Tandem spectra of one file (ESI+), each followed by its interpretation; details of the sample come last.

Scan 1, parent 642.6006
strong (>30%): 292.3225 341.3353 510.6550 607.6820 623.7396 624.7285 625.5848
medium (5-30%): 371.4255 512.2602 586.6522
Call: Tentative composition C39H80NO5+. tR 3886 s.

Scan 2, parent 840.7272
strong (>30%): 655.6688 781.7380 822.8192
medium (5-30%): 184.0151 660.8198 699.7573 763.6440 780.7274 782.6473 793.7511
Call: Tentative composition C50H98NO8+. Some main peaks are unassigned, so the spectrum may be mixed. tR 3890 s.

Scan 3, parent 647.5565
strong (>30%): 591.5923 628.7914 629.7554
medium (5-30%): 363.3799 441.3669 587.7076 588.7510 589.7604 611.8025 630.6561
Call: Likely inorganic or metal-containing ion. Confidence 0.65. tR 3891 s.

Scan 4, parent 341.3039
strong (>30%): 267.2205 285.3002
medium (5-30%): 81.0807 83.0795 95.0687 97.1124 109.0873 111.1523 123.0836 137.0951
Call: Tentative composition C21H41O3+. A better scan would help confirm this. Some main peaks are unassigned, so the spectrum may be mixed. tR 3892 s.

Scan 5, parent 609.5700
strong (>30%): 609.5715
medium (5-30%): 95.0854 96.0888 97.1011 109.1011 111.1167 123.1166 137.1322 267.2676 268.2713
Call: Tentative composition C39H75O4+. tR 3893 s.

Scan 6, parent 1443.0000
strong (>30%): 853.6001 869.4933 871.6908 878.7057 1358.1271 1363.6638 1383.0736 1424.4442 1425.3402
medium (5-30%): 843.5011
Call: Tentative composition C79H146NO17P2+. Some main peaks are unassigned, so the spectrum may be mixed. tR 3896 s.

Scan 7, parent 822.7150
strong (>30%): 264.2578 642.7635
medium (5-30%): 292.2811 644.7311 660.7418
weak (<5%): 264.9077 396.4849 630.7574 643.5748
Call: The ion is C50H96NO7+. A better scan would help confirm this. Some main peaks are unassigned, so the spectrum may be mixed. tR 3897 s.

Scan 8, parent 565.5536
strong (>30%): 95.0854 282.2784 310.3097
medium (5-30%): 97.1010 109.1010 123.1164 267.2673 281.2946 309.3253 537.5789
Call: By mass alone: 123.1164 C9H15+, 109.1010 C8H13+, 97.1010 C7H13+, 95.0854 C7H11+. No formula scored well. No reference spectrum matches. tR 3897 s.

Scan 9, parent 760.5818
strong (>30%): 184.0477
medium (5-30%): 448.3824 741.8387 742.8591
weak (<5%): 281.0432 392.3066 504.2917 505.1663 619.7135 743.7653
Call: Tentative composition C42H83NO8P+. tR 3902 s.

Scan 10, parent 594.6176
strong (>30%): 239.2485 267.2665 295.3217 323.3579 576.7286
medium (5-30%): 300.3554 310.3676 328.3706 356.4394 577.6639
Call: Tentative composition C39H80NO2+. A better scan would help confirm this. tR 3905 s.

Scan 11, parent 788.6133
strong (>30%): 184.0884
medium (5-30%): 603.6321 647.7509 769.8413 770.8300
weak (<5%): 185.0795 [C9H13O4+] 449.4444
Call: Ion C44H87NO8P+, likely [M+H]+ of C44H86NO8P; structure open. Confidence 0.84. tR 3911 s.

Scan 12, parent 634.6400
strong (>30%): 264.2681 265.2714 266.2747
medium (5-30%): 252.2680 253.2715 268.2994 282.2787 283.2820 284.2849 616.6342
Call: Tentative composition C42H82NO2+. The selected precursor is its M+2 isotope peak. tR 3911 s.

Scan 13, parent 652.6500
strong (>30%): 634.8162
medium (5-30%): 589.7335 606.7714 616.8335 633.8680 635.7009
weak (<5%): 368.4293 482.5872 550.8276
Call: Likely inorganic or metal-containing ion. Confidence 0.80. tR 3916 s.

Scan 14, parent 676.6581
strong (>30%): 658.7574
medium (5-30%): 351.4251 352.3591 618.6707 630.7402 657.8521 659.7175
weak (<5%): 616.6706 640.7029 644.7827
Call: Likely inorganic or metal-containing ion. Confidence 0.65. tR 3918 s.

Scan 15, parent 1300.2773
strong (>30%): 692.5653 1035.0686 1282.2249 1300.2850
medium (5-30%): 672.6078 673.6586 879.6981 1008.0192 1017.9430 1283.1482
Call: Tentative composition C84H167N2O6+. This ion alone may not settle the call. Some main peaks are unassigned, so the spectrum may be mixed. tR 3920 s.

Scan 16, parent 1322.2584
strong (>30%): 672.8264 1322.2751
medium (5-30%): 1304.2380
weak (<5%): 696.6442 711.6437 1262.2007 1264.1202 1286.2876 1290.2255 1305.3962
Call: Tentative composition C84H166N2NaO6+. This ion alone may not settle the call. Some main peaks are unassigned, so the spectrum may be mixed. tR 3921 s.

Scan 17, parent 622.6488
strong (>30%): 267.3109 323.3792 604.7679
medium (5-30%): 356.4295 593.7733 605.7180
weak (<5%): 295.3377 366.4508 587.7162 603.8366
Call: Tentative composition C41H84NO2+. A better scan would help confirm this. tR 3928 s.

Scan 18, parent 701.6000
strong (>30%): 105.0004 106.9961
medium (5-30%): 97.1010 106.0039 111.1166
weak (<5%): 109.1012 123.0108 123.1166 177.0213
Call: By mass alone: 111.1166 C8H15+, 97.1010 C7H13+. No formula scored well. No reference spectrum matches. tR 3931 s.

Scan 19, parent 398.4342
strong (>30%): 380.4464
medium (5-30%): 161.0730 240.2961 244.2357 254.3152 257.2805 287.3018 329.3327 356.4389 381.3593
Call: Tentative composition C26H56NO+. A better scan would help confirm this. Some main peaks are unassigned, so the spectrum may be mixed. tR 3941 s.

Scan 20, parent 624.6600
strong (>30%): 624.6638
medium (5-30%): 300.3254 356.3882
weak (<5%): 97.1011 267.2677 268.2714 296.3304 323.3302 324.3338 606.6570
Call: By mass alone: 97.1011 C7H13+. Candidate ion formulas, none certain: C41H86NO2+, score 0.29. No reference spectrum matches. tR 3944 s.

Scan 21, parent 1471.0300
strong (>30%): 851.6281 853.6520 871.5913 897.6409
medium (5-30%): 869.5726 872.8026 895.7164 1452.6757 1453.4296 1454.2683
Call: Tentative composition C81H150NO17P2+. Some main peaks are unassigned, so the spectrum may be mixed. tR 3946 s.

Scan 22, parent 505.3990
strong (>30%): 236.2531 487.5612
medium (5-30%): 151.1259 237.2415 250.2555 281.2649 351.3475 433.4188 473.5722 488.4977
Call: Tentative composition C30H53N2O4+. A better scan would help confirm this. tR 3946 s.

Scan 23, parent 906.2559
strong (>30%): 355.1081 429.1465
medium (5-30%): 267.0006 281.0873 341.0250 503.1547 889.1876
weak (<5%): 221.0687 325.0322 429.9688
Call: Likely siloxane background ion. A better scan would help confirm this. Confidence 0.93. tR 3949 s.

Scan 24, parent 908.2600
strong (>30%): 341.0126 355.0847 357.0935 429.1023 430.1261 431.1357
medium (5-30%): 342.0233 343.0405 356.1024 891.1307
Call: Likely siloxane background ion. A better scan would help confirm this. Confidence 0.93. tR 3951 s.

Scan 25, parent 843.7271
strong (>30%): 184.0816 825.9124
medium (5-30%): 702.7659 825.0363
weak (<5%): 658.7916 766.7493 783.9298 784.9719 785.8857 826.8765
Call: The ion is C49H100N2O6P+. A better scan would help confirm this. tR 3952 s.

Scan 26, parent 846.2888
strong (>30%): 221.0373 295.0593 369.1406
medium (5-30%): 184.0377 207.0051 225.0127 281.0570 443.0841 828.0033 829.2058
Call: Likely siloxane background ion. A better scan would help confirm this. Confidence 0.93. tR 3955 s.

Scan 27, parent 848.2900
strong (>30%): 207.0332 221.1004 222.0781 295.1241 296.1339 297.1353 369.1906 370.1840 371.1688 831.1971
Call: Likely siloxane background ion. A better scan would help confirm this. Confidence 0.93. tR 3956 s.

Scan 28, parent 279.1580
strong (>30%): 149.0230 [C8H5O3+]
weak (<5%): 95.0853 109.1012 261.2199
Call: [M+H]+ of C16H22O4; a weak lead is Dibutyl phthalate, CCCCOC(=O)c1ccccc1C(=O)OCCCC or something close to it. Class: Benzene and substituted derivatives. Confidence 0.52. tR 3957 s.
Chance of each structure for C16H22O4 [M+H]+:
- 0.52 Dibutyl phthalate, CCCCOC(=O)c1ccccc1C(=O)OCCCC
- 0.07 Diisobutyl phthalate, CC(C)COC(=O)c1ccccc1C(=O)OCC(C)C
- 0.05 MEHP, CCCCC(CC)COC(=O)c1ccccc1C(=O)O
- 0.36 none of these

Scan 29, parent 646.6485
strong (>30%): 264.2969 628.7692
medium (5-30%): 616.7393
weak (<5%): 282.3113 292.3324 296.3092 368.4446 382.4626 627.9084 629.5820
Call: The ion is C43H84NO2+. A better scan would help confirm this. Some main peaks are unassigned, so the spectrum may be mixed. tR 3961 s.

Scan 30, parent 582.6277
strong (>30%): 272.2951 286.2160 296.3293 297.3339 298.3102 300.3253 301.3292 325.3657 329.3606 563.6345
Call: No formula scored well. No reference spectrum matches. tR 3961 s.

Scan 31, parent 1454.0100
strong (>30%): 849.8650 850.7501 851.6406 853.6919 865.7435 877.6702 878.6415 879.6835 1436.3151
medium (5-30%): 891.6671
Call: Tentative composition C81H147O17P2+. This ion alone may not settle the call. Some main peaks are unassigned, so the spectrum may be mixed. tR 3963 s.

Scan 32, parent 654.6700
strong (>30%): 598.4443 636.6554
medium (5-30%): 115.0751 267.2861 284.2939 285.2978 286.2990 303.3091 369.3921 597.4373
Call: Likely inorganic or metal-containing ion. A better scan would help confirm this. Confidence 0.78. tR 3963 s.

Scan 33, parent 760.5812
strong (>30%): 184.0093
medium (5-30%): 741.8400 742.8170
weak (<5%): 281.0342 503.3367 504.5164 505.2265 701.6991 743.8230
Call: The ion is C42H83NO8P+. tR 3966 s.

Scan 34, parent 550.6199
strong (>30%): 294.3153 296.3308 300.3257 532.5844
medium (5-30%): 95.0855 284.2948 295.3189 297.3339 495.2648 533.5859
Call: By mass alone: 95.0855 C7H11+. No formula scored well. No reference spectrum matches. tR 3967 s.

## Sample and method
Sample origin: Homo sapiens
MS platform: LTQ Orbitrap Velos
Preparation in this study: MPLEx chloroform/methanol extraction of cells, lipid (organic) phase dried; LC-MS/MS lipidomics in positive mode on a C18 HSS T3 column, LTQ Orbitrap Velos.
Sample: time: 0 h; material: primary lung fibroblasts; treatment: mock infection (control); method: lipidomics LC-MS/MS, HSST3 column, positive mode
Project: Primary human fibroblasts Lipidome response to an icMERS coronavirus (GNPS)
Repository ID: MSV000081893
